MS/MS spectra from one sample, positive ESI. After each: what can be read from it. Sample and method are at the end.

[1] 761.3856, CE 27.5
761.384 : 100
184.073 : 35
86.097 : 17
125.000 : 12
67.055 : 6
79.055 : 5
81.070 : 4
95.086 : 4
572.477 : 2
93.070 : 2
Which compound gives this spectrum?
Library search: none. No formula scored well. Fragments with one fitting formula: 95.086 C7H11+, 93.070 C7H9+, 86.097 C5H12N+, 81.070 C6H9+, 79.055 C6H7+, 67.055 C5H7+.

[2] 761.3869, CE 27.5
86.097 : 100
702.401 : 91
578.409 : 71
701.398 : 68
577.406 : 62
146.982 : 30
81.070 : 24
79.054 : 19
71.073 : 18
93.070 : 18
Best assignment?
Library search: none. No formula scored well. Fragments with one fitting formula: 93.070 C7H9+, 86.097 C5H12N+, 81.070 C6H9+, 79.054 C6H7+.

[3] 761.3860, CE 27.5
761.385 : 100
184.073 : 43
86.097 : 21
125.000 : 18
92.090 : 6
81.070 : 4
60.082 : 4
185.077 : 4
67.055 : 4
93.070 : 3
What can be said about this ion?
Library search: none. No formula scored well. Fragments with one fitting formula: 93.070 C7H9+, 86.097 C5H12N+, 81.070 C6H9+, 67.055 C5H7+.

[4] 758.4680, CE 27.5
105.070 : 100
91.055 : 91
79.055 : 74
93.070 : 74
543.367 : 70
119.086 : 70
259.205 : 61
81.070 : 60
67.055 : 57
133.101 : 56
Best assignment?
C39H68NO13+; most likely C39H64O13 as [M+NH4]+. No structure assigned. (p = 0.81).
Peak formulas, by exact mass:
  67.055 = C5H7+
  79.055 = C6H7+
  81.070 = C6H9+
  91.055 = C7H7+
  93.070 = C7H9+
  105.070 = C8H9+
  119.086 = C9H11+
  133.101 = C10H13+
  259.205 = C18H27O+

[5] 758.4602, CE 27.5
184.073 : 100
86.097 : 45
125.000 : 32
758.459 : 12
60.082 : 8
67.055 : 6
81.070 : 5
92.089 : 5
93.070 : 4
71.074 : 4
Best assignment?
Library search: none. Ranked ion formulas (unconfirmed): C39H69NO11P+, score 0.21. Fragments with one fitting formula: 86.097 C5H12N+, 81.070 C6H9+.

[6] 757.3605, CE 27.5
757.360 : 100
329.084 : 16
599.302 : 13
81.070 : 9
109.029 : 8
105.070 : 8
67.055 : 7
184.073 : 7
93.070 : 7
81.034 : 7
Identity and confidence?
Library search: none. No formula scored well. Fragments with one fitting formula: 109.029 C6H5O2+, 105.070 C8H9+, 93.070 C7H9+, 81.070 C6H9+, 81.034 C5H5O+, 67.055 C5H7+.

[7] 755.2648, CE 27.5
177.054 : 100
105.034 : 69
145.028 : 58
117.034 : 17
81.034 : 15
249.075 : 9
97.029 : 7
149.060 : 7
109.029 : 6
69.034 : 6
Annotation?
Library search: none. Ranked ion formulas (unconfirmed): C37H43N2O15+, score 0.14. Fragments with one fitting formula: 109.029 C6H5O2+, 97.029 C5H5O2+, 81.034 C5H5O+, 69.034 C4H5O+.

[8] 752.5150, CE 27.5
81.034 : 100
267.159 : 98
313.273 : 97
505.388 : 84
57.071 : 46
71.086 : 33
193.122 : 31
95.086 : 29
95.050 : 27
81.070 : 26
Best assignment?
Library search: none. Ranked ion formulas (unconfirmed): C38H74NO13+, score 0.58. Assuming C38H74NO13+: assigned ions: 313.273 C19H37O3+, 267.159 C15H23O4+, 193.122 C12H17O2+, 95.086 C7H11+, 95.050 C6H7O+, 81.070 C6H9+, 81.034 C5H5O+, 71.086 C5H11+, 57.071 C4H9+.

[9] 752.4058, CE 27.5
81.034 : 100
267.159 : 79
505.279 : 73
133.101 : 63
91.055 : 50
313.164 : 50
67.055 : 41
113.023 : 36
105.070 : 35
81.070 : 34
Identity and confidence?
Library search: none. Ranked ion formulas (unconfirmed): C48H54N3O5+, score 0.08. Fragments with one fitting formula: 133.101 C10H13+, 113.023 C5H5O3+, 105.070 C8H9+, 91.055 C7H7+, 81.070 C6H9+, 81.034 C5H5O+, 67.055 C5H7+.

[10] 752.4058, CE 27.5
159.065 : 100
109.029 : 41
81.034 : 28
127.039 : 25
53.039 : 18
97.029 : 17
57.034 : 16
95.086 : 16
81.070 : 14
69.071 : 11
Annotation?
Best ion formula, uncertain: C35H62NO16+. (p = 0.51).
Peak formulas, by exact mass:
  53.039 = C4H5+
  57.034 = C3H5O+
  69.071 = C5H9+
  81.034 = C5H5O+
  81.070 = C6H9+
  95.086 = C7H11+
  97.029 = C5H5O2+
  109.029 = C6H5O2+
  127.039 = C6H7O3+
  159.065 = C7H11O4+

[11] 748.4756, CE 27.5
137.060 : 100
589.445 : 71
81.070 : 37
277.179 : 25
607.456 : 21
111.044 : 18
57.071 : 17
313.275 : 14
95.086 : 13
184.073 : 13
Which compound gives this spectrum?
Best ion formula, uncertain: C38H71NO11P+. (p = 0.52).
Peak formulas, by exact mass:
  57.071 = C4H9+
  81.070 = C6H9+
  95.086 = C7H11+
  111.044 = C6H7O2+
  137.060 = C8H9O2+
  184.073 = C9H12O4+•
  313.275 = C19H37O3+
  589.445 = C36H61O6+
  607.456 = C36H63O7+

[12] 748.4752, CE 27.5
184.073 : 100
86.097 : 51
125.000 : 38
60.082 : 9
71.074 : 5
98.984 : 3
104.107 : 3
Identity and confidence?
A weak lead: PC 30:3;O3, C38H70NO11P, [M+H]+. (p = 0.61).
Peak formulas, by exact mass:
  60.082 = C3H10N+
  86.097 = C5H12N+
  125.000 = C2H6O4P+
  184.073 = C5H15NO4P+

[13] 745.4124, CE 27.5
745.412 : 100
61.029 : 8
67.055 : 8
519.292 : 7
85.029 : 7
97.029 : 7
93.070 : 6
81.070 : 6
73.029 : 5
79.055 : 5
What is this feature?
C39H62NaO12+; most likely C39H62O12 as [M+Na]+. No structure assigned. (p = 0.77).
Peak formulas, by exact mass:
  61.029 = C2H5O2+
  67.055 = C5H7+
  73.029 = C3H5O2+
  79.055 = C6H7+
  81.070 = C6H9+
  85.029 = C4H5O2+
  93.070 = C7H9+
  97.029 = C5H5O2+
  519.292 = C27H44NaO8+
  745.412 = C39H62NaO12+ (precursor)

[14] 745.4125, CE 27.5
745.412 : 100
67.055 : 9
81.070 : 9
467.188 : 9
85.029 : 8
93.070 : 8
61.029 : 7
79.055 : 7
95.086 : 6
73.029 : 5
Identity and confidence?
C39H62NaO12+; most likely C39H62O12 as [M+Na]+. No structure assigned. (p = 0.76).
Peak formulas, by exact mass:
  61.029 = C2H5O2+
  67.055 = C5H7+
  73.029 = C3H5O2+
  79.055 = C6H7+
  81.070 = C6H9+
  85.029 = C4H5O2+
  93.070 = C7H9+
  95.086 = C7H11+
  467.188 = C21H32NaO10+
  745.412 = C39H62NaO12+ (precursor)

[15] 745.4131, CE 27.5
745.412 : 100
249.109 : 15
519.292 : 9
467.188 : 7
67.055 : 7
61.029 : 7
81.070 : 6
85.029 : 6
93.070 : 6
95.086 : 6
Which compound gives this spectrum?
C39H62NaO12+; most likely C39H62O12 as [M+Na]+. No structure assigned. (p = 0.78).
Peak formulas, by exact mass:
  61.029 = C2H5O2+
  67.055 = C5H7+
  81.070 = C6H9+
  85.029 = C4H5O2+
  93.070 = C7H9+
  95.086 = C7H11+
  249.109 = C12H18NaO4+
  467.188 = C21H32NaO10+
  519.292 = C27H44NaO8+
  745.412 = C39H62NaO12+ (precursor)

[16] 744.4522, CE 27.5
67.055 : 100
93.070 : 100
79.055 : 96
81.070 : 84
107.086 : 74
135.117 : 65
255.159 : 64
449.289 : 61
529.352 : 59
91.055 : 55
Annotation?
Best ion formula, uncertain: C38H66NO13+. (p = 0.56).
Peak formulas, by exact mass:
  67.055 = C5H7+
  79.055 = C6H7+
  81.070 = C6H9+
  91.055 = C7H7+
  93.070 = C7H9+
  107.086 = C8H11+
  135.117 = C10H15+
  255.159 = C14H23O4+
  449.289 = C26H41O6+

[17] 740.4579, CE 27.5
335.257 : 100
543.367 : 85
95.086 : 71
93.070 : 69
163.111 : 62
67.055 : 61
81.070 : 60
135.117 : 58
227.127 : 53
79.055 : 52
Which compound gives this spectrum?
Best ion formula, uncertain: C39H66NO12+. (p = 0.64).
Peak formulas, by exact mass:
  67.055 = C5H7+
  79.055 = C6H7+
  81.070 = C6H9+
  93.070 = C7H9+
  95.086 = C7H11+
  135.117 = C10H15+
  163.111 = C11H15O+
  227.127 = C12H19O4+
  335.257 = C21H35O3+
  543.367 = C33H51O6+

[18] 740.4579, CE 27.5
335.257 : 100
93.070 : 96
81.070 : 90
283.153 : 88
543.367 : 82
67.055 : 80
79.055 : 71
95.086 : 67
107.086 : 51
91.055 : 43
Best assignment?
Best ion formula, uncertain: C39H66NO12+. (p = 0.64).
Peak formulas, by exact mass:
  67.055 = C5H7+
  79.055 = C6H7+
  81.070 = C6H9+
  91.055 = C7H7+
  93.070 = C7H9+
  95.086 = C7H11+
  107.086 = C8H11+
  283.153 = C15H23O5+
  335.257 = C21H35O3+
  543.367 = C33H51O6+

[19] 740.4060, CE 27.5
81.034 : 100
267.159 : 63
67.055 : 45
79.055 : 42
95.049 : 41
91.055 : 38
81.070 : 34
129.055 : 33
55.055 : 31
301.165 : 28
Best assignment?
Best ion formula, uncertain: C34H62NO16+. (p = 0.56).
Peak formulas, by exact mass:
  55.055 = C4H7+
  67.055 = C5H7+
  79.055 = C6H7+
  81.034 = C5H5O+
  81.070 = C6H9+
  91.055 = C7H7+
  95.049 = C6H7O+
  129.055 = C6H9O3+
  267.159 = C15H23O4+
  301.165 = C15H25O6+

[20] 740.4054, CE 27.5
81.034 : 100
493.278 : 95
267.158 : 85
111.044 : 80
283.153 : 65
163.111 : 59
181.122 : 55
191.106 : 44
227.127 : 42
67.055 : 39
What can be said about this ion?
Best ion formula, uncertain: C34H62NO16+. (p = 0.56).
Peak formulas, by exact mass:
  67.055 = C5H7+
  81.034 = C5H5O+
  111.044 = C6H7O2+
  163.111 = C11H15O+
  181.122 = C11H17O2+
  191.106 = C12H15O2+
  227.127 = C12H19O4+
  283.153 = C15H23O5+

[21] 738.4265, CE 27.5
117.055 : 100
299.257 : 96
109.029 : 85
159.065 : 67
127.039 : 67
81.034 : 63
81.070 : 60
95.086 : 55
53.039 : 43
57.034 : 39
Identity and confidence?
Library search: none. Ranked ion formulas (unconfirmed): C35H64NO15+, score 0.70. The first would be C35H60O15 as [M+NH4]+. Assuming C35H64NO15+: fragments: 299.257 C18H35O3+, 159.065 C7H11O4+, 127.039 C6H7O3+, 117.055 C5H9O3+, 109.029 C6H5O2+, 95.086 C7H11+, 81.070 C6H9+, 81.034 C5H5O+, 57.034 C3H5O+, 53.039 C4H5+.

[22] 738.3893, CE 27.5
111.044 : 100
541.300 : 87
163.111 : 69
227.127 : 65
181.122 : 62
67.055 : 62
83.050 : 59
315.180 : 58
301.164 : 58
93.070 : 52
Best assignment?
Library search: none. Ranked ion formulas (unconfirmed): C34H60NO16+, score 0.48. Fragments with one fitting formula: 111.044 C6H7O2+, 93.070 C7H9+, 83.050 C5H7O+, 67.055 C5H7+.

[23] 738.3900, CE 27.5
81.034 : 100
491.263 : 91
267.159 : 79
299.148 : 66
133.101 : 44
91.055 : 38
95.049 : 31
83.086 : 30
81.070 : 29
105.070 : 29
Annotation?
Best ion formula, uncertain: C34H60NO16+. (p = 0.56).
Peak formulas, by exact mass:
  81.034 = C5H5O+
  81.070 = C6H9+
  83.086 = C6H11+
  91.055 = C7H7+
  95.049 = C6H7O+
  105.070 = C8H9+
  133.101 = C10H13+
  267.159 = C15H23O4+
  299.148 = C15H23O6+

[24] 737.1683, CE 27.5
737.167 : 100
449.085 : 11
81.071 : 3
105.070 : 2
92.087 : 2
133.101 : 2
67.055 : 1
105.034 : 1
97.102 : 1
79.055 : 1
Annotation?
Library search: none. No formula scored well. Fragments with one fitting formula: 133.101 C10H13+, 105.070 C8H9+, 97.102 C7H13+, 79.055 C6H7+.

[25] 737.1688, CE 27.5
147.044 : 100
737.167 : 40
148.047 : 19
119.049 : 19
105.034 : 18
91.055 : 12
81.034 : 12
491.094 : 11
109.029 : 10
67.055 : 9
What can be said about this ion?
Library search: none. No formula scored well. Fragments with one fitting formula: 109.029 C6H5O2+, 91.055 C7H7+, 81.034 C5H5O+.

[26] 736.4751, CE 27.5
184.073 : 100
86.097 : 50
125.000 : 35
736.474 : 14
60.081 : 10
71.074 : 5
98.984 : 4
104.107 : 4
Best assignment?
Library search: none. Ranked ion formulas (unconfirmed): C37H71NO11P+, score 0.35. Fragments with one fitting formula: 86.097 C5H12N+.

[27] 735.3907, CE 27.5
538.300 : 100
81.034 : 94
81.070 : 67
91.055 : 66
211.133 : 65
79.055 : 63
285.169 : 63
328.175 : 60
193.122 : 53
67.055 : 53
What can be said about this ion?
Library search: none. Ranked ion formulas (unconfirmed): C34H59N2O15+, score 0.19. Fragments with one fitting formula: 91.055 C7H7+, 81.070 C6H9+, 81.034 C5H5O+, 79.055 C6H7+, 67.055 C5H7+.

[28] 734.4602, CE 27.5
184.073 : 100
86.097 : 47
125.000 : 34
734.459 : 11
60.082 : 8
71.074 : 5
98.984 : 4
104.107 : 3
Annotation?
Best ion formula, uncertain: C37H69NO11P+. (p = 0.58).
Peak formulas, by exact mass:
  60.082 = C3H10N+
  86.097 = C5H12N+
  125.000 = C2H6O4P+
  184.073 = C5H15NO4P+
  734.459 = C37H69NO11P+ (precursor)

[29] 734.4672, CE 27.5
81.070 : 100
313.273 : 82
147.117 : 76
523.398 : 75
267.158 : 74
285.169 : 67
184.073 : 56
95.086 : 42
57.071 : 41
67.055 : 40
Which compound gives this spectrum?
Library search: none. Ranked ion formulas (unconfirmed): C37H68NO13+, score 0.42. Fragments with one fitting formula: 147.117 C11H15+, 95.086 C7H11+, 81.070 C6H9+, 67.055 C5H7+.

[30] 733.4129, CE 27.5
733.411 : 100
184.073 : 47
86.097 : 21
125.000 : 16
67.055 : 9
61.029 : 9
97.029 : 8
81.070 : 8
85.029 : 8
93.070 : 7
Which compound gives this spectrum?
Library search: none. No formula scored well. Fragments with one fitting formula: 97.029 C5H5O2+, 93.070 C7H9+, 86.097 C5H12N+, 85.029 C4H5O2+, 81.070 C6H9+, 67.055 C5H7+.

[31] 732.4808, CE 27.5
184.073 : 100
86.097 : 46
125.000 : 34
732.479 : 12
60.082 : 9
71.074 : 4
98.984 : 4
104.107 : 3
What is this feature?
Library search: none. Ranked ion formulas (unconfirmed): C38H71NO10P+, score 0.71. The first would be C38H70NO10P as [M+H]+. Assuming C38H71NO10P+: peaks explained: 184.073 C5H15NO4P+, 125.000 C2H6O4P+, 98.984 H4O4P+, 86.097 C5H12N+, 60.082 C3H10N+.

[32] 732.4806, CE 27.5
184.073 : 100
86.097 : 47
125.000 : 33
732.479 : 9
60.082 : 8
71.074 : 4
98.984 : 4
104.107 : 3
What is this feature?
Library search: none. Ranked ion formulas (unconfirmed): C38H71NO10P+, score 0.72. The first would be C38H70NO10P as [M+H]+. Assuming C38H71NO10P+: fragments: 184.073 C5H15NO4P+, 125.000 C2H6O4P+, 86.097 C5H12N+, 60.082 C3H10N+.

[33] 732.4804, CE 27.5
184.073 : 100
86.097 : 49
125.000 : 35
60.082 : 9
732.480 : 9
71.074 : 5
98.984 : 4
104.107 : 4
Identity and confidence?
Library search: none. Ranked ion formulas (unconfirmed): C38H71NO10P+, score 0.71. The first would be C38H70NO10P as [M+H]+. Assuming C38H71NO10P+: fragment formulas: 184.073 C5H15NO4P+, 125.000 C2H6O4P+, 86.097 C5H12N+, 60.082 C3H10N+.

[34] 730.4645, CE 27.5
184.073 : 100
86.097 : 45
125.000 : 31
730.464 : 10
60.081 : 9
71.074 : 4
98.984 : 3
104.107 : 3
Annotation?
Probably PC 30:4;O2, C38H69NO10P, as [M]+. (p = 0.86).
Peak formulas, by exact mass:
  60.081 = C3H10N+
  86.097 = C5H12N+
  125.000 = C2H6O4P+
  184.073 = C5H15NO4P+
  730.464 = C38H69NO10P+ (precursor)

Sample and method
Source given for the study: Prunus persica
Acquired on: Q Exactive
Data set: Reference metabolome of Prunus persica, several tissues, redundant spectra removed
